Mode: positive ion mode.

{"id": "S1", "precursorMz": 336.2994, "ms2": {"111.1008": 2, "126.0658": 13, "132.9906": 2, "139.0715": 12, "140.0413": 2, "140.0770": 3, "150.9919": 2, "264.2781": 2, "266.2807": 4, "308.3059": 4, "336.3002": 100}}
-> Ion formula probably C20H38N3O+. This scan alone may not settle the call. Eluted at 6.3 min.

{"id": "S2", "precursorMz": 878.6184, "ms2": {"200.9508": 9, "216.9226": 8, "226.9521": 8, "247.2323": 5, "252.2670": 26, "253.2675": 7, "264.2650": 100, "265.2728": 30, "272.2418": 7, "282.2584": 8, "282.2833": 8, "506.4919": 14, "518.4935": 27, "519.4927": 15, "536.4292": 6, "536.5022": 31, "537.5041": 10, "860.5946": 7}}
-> Ion formula probably C46H88NO14+. This scan alone may not settle the call. Much of the strong signal is not assigned to this ion. Eluted at 8.2 min.

{"id": "S3", "precursorMz": 522.3497, "ms2": {"104.1095": 20, "107.0874": 5, "148.0051": 23, "149.1130": 4, "149.1326": [4, "C11H17+"], "155.0195": 5, "164.1537": 5, "184.0736": 100, "185.0757": 5, "215.1683": 4, "303.2371": 4, "339.2741": 5, "367.3278": 4, "425.3377": [20, "C22H50O5P+ (C4H3NO2 lost)"], "426.3378": 5, "486.2500": 7, "487.2645": 6, "519.2820": 4}}
-> Ion formula probably C26H53NO7P+. This scan alone may not settle the call. Confidence 0.85. Eluted at 6.3 min.

{"id": "S4", "precursorMz": 485.1120, "ms2": {"151.0433": 4, "161.1395": 5, "213.0052": 4, "225.0472": 6, "264.0472": 4, "319.1088": 13, "320.1169": 6, "357.0670": 4, "375.0339": [4, "C16H11F3N2NaO2S+"], "375.1733": 16, "376.1866": 4, "441.3242": 5, "485.1103": [100, "precursor"]}}
-> Ion formula probably C23H21F3N2NaO3S+. This ion alone may not settle the call. Confidence 0.76. Eluted at 7.1 min.

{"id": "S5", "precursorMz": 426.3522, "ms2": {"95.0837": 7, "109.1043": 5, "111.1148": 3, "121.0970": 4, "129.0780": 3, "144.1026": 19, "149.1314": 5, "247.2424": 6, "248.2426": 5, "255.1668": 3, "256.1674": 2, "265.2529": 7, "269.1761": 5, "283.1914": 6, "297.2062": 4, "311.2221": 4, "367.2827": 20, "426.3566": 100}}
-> Fragments with one fitting formula: 149.1314 C11H17+. No formula scored well. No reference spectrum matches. Eluted at 6.2 min.

{"id": "S6", "precursorMz": 153.1371, "ms2": {"96.0821": 14, "98.0844": 3, "109.0602": 2, "111.0913": [8, "C6H11N2+ (C3H6 lost)"], "112.0913": 3, "124.0992": 2, "125.1072": [14, "C7H13N2+ (C2H4 lost)"], "136.0847": 2, "153.1367": [100, "precursor"]}}
-> Ion formula C9H17N2+; adduct and structure open. Confidence 1.00. Eluted at 9.4 min.

{"id": "S7", "precursorMz": 862.6216, "ms2": {"184.0762": 10, "200.9448": 5, "226.9453": 6, "241.0750": 5, "252.2709": 9, "253.2606": 3, "264.1803": 4, "264.2668": [100, "C18H34N+"], "265.2719": 20, "266.2675": 4, "282.2766": [14, "C18H36NO+"], "490.4635": 3, "490.4947": [4, "C33H64NO+"], "502.4338": 3, "502.4851": 4, "503.5103": 6, "520.5067": [22, "C34H66NO2+"], "521.5139": 13}}
-> Tentatively the lipid Hex2Cer 34:1;O2 (C46H87NO13, [M+H]+). Confidence 0.68. Eluted at 8.4 min.

{"id": "S8", "precursorMz": 490.3223, "ms2": {"120.9416": 9, "120.9621": 12, "133.0970": 9, "145.9987": [14, "C4H5NO3P+"], "161.1231": 5, "200.9525": 5, "367.3164": [27, "C21H44NaO3+"], "368.3125": 7, "429.2422": 8, "429.2700": [11, "C21H43NaO5P+ (C2H7NO lost)"], "430.2710": 10, "443.2827": 5, "447.2812": [100, "C21H45NaO6P+ (C2H5N lost)"], "448.2773": [26, "C20H44NNaO6P+ (C3H6 lost)"], "473.0366": 5}}
-> Likely the lipid LPE O-18:0 (C23H50NO6P, [M+Na]+). Confidence 0.80. Eluted at 6.5 min.

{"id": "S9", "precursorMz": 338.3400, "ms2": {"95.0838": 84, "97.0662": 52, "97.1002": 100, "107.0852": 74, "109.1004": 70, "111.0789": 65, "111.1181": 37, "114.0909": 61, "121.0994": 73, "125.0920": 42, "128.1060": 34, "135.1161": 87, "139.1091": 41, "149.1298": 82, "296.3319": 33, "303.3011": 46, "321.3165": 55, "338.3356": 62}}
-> Precursor loses H2O + NH3 to 303.3011. Fragments with one fitting formula: 135.1161 C10H15+, 109.1004 C8H13+, 107.0852 C8H11+, 97.1002 C7H13+. No formula scored well. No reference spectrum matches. Eluted at 8.3 min.

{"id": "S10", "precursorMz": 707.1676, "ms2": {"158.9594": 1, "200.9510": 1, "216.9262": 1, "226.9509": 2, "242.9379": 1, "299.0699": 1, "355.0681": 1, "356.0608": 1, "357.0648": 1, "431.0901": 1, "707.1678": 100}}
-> Likely siloxane background ion. This scan alone may not settle the call. Confidence 0.93. Eluted at 8.6 min.

{"id": "S11", "precursorMz": 550.3882, "ms2": {"95.0828": 4, "104.1061": [14, "C5H14NO+"], "124.9997": [7, "C2H6O4P+"], "163.1475": 3, "172.9371": 3, "184.0726": [100, "C5H15NO4P+"], "185.0770": 17, "190.9675": 3, "200.1121": 3, "207.9974": 4, "215.1530": 3, "220.9337": 5, "258.1144": 5, "350.0271": 3, "461.2657": 6, "515.3021": 3, "548.3083": 4, "550.3911": 6}}
-> Likely the lipid LPC 20:1 (C28H56NO7P, [M+H]+). This scan alone may not settle the call. Confidence 0.80. Eluted at 6.5 min.

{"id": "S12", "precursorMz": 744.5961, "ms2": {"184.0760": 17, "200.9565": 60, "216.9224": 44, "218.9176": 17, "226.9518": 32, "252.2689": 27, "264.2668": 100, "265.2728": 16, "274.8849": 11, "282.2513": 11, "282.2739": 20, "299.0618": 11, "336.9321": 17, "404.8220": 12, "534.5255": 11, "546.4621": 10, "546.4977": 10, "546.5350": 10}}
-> Likely the lipid HexCer 36:1;O3 (C42H81NO9, [M+H]+). Much of the strong signal is not assigned to this ion. Eluted at 9.0 min.

{"id": "S13", "precursorMz": 780.5530, "ms2": {"134.9966": 6, "146.9821": 57, "157.0851": [9, "C8H13O3+"], "158.9676": [6, "CH4O7P+"], "184.0719": [100, "C5H15NO4P+"], "200.9510": 10, "218.9212": 9, "234.9046": 9, "401.9307": 6, "452.9535": 6, "463.8958": 6, "546.2093": 7, "575.4768": [6, "C33H68O5P+"], "576.5286": [6, "C37H70NO3+"], "597.4903": 13, "598.4901": [7, "C35H69NO4P+"], "721.4856": 15, "780.5551": [8, "precursor"]}}
-> Ion C44H79NO8P+, likely [M+H]+ of C44H78NO8P; structure open. This scan alone may not settle the call. Confidence 0.84. Eluted at 7.9 min.

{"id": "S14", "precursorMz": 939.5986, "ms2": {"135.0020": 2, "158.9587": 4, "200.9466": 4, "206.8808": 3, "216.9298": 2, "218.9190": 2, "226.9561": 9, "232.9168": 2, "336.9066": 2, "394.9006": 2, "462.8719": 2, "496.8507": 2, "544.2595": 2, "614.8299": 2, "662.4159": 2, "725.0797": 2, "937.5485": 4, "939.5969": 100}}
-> Ion formula probably C56H84NaO10+. This ion alone may not settle the call. Eluted at 8.6 min.

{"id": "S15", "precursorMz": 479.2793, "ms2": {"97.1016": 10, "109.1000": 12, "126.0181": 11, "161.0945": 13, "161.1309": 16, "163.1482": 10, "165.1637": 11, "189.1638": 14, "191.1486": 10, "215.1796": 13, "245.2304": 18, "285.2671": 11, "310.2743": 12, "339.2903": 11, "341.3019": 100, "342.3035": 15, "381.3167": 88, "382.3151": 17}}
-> Fragments with one fitting formula: 165.1637 C12H21+, 163.1482 C12H19+, 126.0181 C5H4NO3+, 109.1000 C8H13+, 97.1016 C7H13+. No formula scored well. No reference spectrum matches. Eluted at 6.3 min.

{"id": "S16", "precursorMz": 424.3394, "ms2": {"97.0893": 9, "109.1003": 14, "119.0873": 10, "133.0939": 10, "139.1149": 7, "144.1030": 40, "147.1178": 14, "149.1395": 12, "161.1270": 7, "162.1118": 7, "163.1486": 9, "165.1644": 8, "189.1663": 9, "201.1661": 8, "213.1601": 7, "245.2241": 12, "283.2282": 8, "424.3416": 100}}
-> Ion formula C25H46NO4+; adduct and structure open. Eluted at 5.9 min.

{"id": "S17", "precursorMz": 790.5356, "ms2": {"124.9991": [6, "C2H6O4P+"], "134.9963": 3, "158.9671": [6, "CH4O7P+"], "184.0343": 9, "184.0731": [100, "C5H15NO4P+"], "185.0747": 7, "200.9558": 7, "216.9155": 4, "226.9185": 3, "226.9582": 8, "252.8749": 3, "294.9342": 4, "300.9105": 4, "310.9206": 3, "722.4660": 8, "722.5607": 45, "723.5487": 18, "724.5612": 5}}
-> Ion formula probably C45H77NO8P+. Confidence 0.88. Eluted at 8.7 min.

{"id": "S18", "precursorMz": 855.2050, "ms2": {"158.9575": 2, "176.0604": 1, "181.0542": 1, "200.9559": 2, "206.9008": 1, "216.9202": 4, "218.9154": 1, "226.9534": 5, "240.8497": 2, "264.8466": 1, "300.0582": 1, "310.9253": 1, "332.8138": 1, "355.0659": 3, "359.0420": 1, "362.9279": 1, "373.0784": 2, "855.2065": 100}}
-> Ion formula probably C42H40NaO18+. This scan alone may not settle the call. Eluted at 9.4 min.

{"id": "S19", "precursorMz": 476.2696, "ms2": {"97.0861": 6, "120.9667": [14, "C2H2O4P+"], "123.1173": [12, "C9H15+"], "145.9991": [6, "C4H5NO3P+"], "163.1435": 6, "176.9949": 7, "194.9662": [7, "C2H5NaO7P+"], "194.9988": 31, "208.0565": 6, "230.8855": 6, "276.2690": [6, "C19H34N+"], "313.2747": 42, "314.2733": 13, "315.0075": 6, "353.2484": 8, "415.2276": 18, "433.2324": [100, "C19H39NaO7P+ (C2H5N lost)"], "434.2104": 10}}
-> Tentatively the lipid LPE 16:0 (C21H44NO7P, [M+Na]+). Confidence 0.59. Eluted at 5.9 min.

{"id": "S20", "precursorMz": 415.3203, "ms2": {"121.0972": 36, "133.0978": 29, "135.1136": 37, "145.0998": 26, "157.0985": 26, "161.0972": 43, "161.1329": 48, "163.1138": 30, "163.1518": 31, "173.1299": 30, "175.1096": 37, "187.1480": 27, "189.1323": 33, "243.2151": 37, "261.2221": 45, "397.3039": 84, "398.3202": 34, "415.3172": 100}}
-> Ion formula probably C27H43O3+. This scan alone may not settle the call. Eluted at 6.2 min.

{"id": "S21", "precursorMz": 552.4034, "ms2": {"104.1046": 25, "113.0903": 5, "184.0733": [100, "C5H15NO4P+"], "184.9599": 5, "185.0768": 5, "199.9930": [6, "C3H7NO7P+"], "258.0878": [6, "C11H17NO4P+"], "369.3358": [6, "C23H45O3+"], "493.2576": 9, "534.3882": [5, "C28H57NO6P+ (H2O lost)"], "534.4257": 4}}
-> Ion C28H59NO7P+, likely [M+H]+ of C28H58NO7P; structure open. Likely class: Glycerophospholipids. Confidence 0.94. Eluted at 7.0 min.

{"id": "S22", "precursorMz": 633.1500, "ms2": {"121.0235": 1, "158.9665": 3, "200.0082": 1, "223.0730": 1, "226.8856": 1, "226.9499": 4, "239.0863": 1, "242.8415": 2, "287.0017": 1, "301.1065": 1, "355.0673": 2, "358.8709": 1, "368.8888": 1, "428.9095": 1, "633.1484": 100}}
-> Likely siloxane background ion. This scan alone may not settle the call. Confidence 0.93. Eluted at 8.2 min.

{"id": "S23", "precursorMz": 782.5676, "ms2": {"146.9800": 87, "164.9895": 11, "184.0729": [100, "C5H15NO4P+"], "190.9226": 7, "200.9472": 9, "216.9269": 11, "226.9500": 17, "310.9319": 7, "577.5035": 16, "578.5148": 8, "597.4736": 7, "599.4382": [7, "C34H64O6P+"], "599.4963": 28, "600.5215": 18, "601.5085": 7, "723.4918": [17, "C41H72O8P+ (C3H9N lost)"], "724.4998": [10, "C41H73O8P+•"], "782.5624": [26, "precursor"]}}
-> Likely the lipid PC 36:4 (C44H80NO8P, [M+H]+). Confidence 0.72. Eluted at 8.6 min.

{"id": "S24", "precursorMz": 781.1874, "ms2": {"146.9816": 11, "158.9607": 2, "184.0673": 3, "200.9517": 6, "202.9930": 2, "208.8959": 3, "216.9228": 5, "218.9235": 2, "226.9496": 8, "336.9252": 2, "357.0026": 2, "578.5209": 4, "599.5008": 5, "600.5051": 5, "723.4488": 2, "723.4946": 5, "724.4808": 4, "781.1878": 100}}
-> Likely siloxane background ion. This scan alone may not settle the call. Confidence 0.93. Eluted at 9.0 min.

{"id": "S25", "precursorMz": 482.3590, "ms2": {"104.1061": [78, "C5H14NO+"], "109.1012": [7, "C8H13+"], "121.1034": 9, "123.1115": 4, "124.9990": [24, "C2H6O4P+"], "145.0902": 6, "147.1214": 6, "161.1297": 9, "184.0727": [100, "C5H15NO4P+"], "185.0645": 5, "189.1674": 7, "201.1531": 4, "215.1724": 9, "308.2949": 4, "339.2783": 14, "340.2933": 8, "465.3283": [6, "C24H50O6P+ (NH3 lost)"], "482.3604": [19, "precursor"]}}
-> Ion C24H53NO6P+, likely [M+H]+ of C24H52NO6P; structure open. This scan alone may not settle the call. Confidence 0.88. Eluted at 6.1 min.

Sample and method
Source given for the study: animalia
MS platform: maXis
Preparation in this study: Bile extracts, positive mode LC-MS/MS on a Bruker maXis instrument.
Material: bile
Method: positive mode LC-MS/MS, maXis
Study: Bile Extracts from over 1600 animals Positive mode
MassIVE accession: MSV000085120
